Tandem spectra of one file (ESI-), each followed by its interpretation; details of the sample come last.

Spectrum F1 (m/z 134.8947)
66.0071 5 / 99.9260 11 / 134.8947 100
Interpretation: Reads as inorganic or metal-containing ion. A better scan would help confirm this. The spectrum may be mixed. Retention time: 1056 s. CE 77.

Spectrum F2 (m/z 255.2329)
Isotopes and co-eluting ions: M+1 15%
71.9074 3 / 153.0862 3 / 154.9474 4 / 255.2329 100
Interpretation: The ion is C16H31O2-. Retention time: 1057 s. CE 77.

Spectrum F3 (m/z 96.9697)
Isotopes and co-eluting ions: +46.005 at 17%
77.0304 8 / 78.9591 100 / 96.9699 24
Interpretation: Ion formula probably CH2ClO3-. A better scan would help confirm this. Retention time: 1057 s. CE 77.
Peaks: 78.9591 = CClO2- (H2O lost); 96.9699 = precursor
Structure candidates for CH3ClO3 [M-H]-, most likely first: 0.30 chloromethanetriol, OC(O)(O)Cl; 0.70 something else

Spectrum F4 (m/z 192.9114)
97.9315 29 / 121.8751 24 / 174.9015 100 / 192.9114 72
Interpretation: Reads as inorganic or metal-containing ion. A better scan would help confirm this. Retention time: 1057 s. CE 77.

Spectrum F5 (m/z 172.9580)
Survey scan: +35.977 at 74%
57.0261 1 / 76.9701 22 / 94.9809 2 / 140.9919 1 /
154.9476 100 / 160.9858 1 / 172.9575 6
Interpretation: Reads as inorganic or metal-containing ion. Retention time: 1057 s. CE 77.

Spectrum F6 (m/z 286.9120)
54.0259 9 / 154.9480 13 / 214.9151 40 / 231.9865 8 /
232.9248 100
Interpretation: Reads as inorganic or metal-containing ion. A better scan would help confirm this. Retention time: 1057 s. CE 77.

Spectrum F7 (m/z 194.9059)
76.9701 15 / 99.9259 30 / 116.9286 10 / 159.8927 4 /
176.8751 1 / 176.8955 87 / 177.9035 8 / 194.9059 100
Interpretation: Reads as inorganic or metal-containing ion. Retention time: 1058 s. CE 77.

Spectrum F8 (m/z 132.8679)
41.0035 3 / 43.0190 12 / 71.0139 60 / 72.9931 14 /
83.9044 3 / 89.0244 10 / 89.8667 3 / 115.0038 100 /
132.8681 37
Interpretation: No formula scored well. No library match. The spectrum may be mixed. Retention time: 1058 s. CE 77.

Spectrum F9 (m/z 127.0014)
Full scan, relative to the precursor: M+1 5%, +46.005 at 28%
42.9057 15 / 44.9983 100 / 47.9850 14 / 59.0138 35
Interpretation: Reads as salt cluster ion (C3H4O4Na-). A better scan would help confirm this. Retention time: 1058 s. CE 77.

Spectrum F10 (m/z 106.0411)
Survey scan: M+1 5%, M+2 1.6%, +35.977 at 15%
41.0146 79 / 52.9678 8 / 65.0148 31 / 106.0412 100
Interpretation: C5H4N3-; most likely C5H5N3 as [M-H]-. No structure assigned. Retention time: 1058 s. CE 77.
Peaks: 65.0148 = C3HN2- (C2H3N lost); 106.0412 = precursor

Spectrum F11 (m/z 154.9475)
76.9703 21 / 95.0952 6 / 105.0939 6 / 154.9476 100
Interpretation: Ion formula probably C2H3O4S2-. A better scan would help confirm this. The spectrum may be mixed. Retention time: 1059 s. CE 77.
Peaks: 76.9703 = CHO2S- (CH2O2S lost); 154.9476 = precursor

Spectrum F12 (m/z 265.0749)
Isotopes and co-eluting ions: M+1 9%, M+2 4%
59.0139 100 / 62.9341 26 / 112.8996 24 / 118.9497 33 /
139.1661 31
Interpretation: The ion is C10H17O6S-. A better scan would help confirm this. Some main peaks are unassigned, so the spectrum may be mixed. Retention time: 1059 s. CE 77.

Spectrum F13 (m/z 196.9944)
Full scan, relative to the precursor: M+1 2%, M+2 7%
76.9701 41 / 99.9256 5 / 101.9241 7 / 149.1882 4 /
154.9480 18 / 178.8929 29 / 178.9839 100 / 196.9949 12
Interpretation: Reads as inorganic or metal-containing ion. Retention time: 1060 s. CE 77.

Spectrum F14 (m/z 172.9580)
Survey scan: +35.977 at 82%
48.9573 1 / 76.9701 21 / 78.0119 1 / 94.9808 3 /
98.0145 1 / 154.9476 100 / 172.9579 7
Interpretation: Reads as inorganic or metal-containing ion. Retention time: 1060 s. CE 77.

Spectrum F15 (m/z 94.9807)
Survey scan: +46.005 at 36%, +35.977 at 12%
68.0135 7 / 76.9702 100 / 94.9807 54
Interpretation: The ion is CH3O3S-. A better scan would help confirm this. Retention time: 1061 s. CE 77.
Peaks: 76.9702 = CHO2S- (H2O lost); 94.9807 = precursor
Structure candidates for CH4O3S [M-H]-, most likely first: 0.23 Methanesulfonic acid, CS(=O)(=O)O; 0.03 C=S(=O)(O)O; 0.74 something else

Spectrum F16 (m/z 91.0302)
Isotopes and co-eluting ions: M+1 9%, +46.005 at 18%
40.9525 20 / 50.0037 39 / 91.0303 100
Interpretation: C5H3N2-; most likely C5H4N2 as [M-H]-. No structure assigned. A better scan would help confirm this. Retention time: 1061 s. CE 77.
Peaks: 50.0037 = C3N- (C2H3N lost); 91.0303 = precursor
Structure candidates for C5H4N2 [M-H]-, most likely first: 0.34 Pyrrole-2-carbonitrile, N#Cc1ccc[nH]1; 0.07 1H-pyrrole-3-carbonitrile, N#Cc1cc[nH]c1; 0.03 pent-2-enedinitrile, N#CC=CCC#N; 0.56 something else

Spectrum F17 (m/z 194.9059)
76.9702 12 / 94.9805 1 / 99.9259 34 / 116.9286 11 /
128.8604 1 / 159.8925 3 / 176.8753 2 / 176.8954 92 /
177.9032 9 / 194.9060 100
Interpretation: Reads as inorganic or metal-containing ion. Retention time: 1061 s. CE 77.

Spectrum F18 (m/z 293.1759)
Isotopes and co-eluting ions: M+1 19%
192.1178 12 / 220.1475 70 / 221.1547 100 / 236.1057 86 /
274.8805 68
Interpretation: Formula candidates: C17H25O4- (70% of fragment height). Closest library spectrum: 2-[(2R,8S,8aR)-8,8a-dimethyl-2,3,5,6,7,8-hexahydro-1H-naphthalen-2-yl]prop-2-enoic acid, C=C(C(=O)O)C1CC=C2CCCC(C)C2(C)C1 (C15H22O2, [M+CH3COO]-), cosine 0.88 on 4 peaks; too weak to name it. Retention time: 1061 s. CE 77.

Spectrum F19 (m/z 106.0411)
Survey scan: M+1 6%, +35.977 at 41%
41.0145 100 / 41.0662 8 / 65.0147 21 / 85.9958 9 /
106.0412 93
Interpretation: C5H4N3-; most likely C5H5N3 as [M-H]-. No structure assigned. Retention time: 1062 s. CE 77.
Peaks: 65.0147 = C3HN2- (C2H3N lost); 106.0412 = precursor

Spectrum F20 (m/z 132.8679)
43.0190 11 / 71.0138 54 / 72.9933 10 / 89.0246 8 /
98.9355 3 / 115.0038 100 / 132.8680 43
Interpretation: No formula scored well. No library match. The spectrum may be mixed. Retention time: 1062 s. CE 77.

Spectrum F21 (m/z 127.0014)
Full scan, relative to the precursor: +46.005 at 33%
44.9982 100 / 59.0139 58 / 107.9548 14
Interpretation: Reads as salt cluster ion (C3H4O4Na-). A better scan would help confirm this. Retention time: 1062 s. CE 77.

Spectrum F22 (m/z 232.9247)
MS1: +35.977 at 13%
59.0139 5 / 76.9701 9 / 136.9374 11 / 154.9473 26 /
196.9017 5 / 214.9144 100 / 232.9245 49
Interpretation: Reads as inorganic or metal-containing ion. Retention time: 1062 s. CE 77.

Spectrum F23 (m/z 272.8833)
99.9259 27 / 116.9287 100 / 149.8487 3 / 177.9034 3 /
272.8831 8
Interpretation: Reads as inorganic or metal-containing ion. A better scan would help confirm this. Retention time: 1063 s. CE 77.

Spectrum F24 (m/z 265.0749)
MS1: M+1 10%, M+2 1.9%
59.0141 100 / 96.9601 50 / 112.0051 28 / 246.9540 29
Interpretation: Ion formula probably C10H17O6S-. Retention time: 1063 s. CE 77.
Peaks: 59.0141 = C2H3O2-; 96.9601 = HO4S-

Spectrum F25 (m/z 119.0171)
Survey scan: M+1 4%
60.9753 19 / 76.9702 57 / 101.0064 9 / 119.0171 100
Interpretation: Ion formula probably C4H7O2S-. Likely class: Sulfonyls. Retention time: 1063 s. CE 77.
Peaks: 60.9753 = CHOS- (C3H6O lost); 76.9702 = CHO2S- (C3H6 lost); 101.0064 = C4H5OS- (H2O lost); 119.0171 = precursor

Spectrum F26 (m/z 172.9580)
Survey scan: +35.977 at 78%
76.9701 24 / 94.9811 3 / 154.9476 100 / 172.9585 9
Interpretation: Reads as inorganic or metal-containing ion. Retention time: 1064 s. CE 77.

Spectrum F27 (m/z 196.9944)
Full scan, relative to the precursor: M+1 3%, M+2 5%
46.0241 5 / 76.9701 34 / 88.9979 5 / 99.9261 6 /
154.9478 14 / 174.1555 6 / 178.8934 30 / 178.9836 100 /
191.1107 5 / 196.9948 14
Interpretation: Reads as inorganic or metal-containing ion. Retention time: 1064 s. CE 77.

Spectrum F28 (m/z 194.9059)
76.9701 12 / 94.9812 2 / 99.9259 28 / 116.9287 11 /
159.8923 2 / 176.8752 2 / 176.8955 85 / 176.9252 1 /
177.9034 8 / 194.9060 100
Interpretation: Reads as inorganic or metal-containing ion. Retention time: 1064 s. CE 77.

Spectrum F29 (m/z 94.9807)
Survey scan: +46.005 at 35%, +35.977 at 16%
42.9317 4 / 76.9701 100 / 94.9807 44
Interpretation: CH3O3S-; most likely CH4O3S as [M-H]-. No structure assigned. A better scan would help confirm this. Retention time: 1064 s. CE 77.
Peaks: 76.9701 = CHO2S- (H2O lost); 94.9807 = precursor
Structure candidates for CH4O3S [M-H]-, most likely first: 0.29 Methanesulfonic acid, CS(=O)(=O)O; 0.05 C=S(=O)(O)O; 0.66 something else

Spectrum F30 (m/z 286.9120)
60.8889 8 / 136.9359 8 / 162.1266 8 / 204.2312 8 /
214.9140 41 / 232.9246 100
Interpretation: Reads as inorganic or metal-containing ion. Retention time: 1065 s. CE 77.

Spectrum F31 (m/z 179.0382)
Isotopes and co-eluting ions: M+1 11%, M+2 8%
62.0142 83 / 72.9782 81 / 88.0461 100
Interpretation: Ion formula probably C6H11O4S-. A better scan would help confirm this. Some main peaks are unassigned, so the spectrum may be mixed. Retention time: 1066 s. CE 77.

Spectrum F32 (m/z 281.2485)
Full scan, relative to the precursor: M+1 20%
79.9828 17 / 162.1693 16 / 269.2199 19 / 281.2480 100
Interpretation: The ion is C18H33O2-. Retention time: 1066 s. CE 77.

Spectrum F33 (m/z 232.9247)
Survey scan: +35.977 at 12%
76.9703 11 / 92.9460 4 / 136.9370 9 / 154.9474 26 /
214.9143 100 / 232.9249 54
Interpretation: Reads as inorganic or metal-containing ion. Retention time: 1066 s. CE 77.

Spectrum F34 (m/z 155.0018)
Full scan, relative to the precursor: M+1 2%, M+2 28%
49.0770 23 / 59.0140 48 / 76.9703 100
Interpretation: Ion formula probably C3H7O5S-. Retention time: 1067 s. CE 77.
Peaks: 59.0140 = C2H3O2- (CH4O3S lost); 76.9703 = CHO2S- (C2H6O3 lost)
Structure candidates for C3H8O5S [M-H]-, most likely first: 0.14 methyl 2,2-dihydroxyethanesulfonate, COS(=O)(=O)CC(O)O; 0.86 something else

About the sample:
Species: Escherichia coli
Acquired on: Thermo Orbitrap Exploris 240
Preparation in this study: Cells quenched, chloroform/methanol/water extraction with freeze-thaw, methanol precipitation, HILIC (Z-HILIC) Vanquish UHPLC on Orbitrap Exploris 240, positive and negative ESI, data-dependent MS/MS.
Material: bacterial cell pellet
Time: 4 h
Strain: clinical isolate
Treatment: untreated growth control
Project: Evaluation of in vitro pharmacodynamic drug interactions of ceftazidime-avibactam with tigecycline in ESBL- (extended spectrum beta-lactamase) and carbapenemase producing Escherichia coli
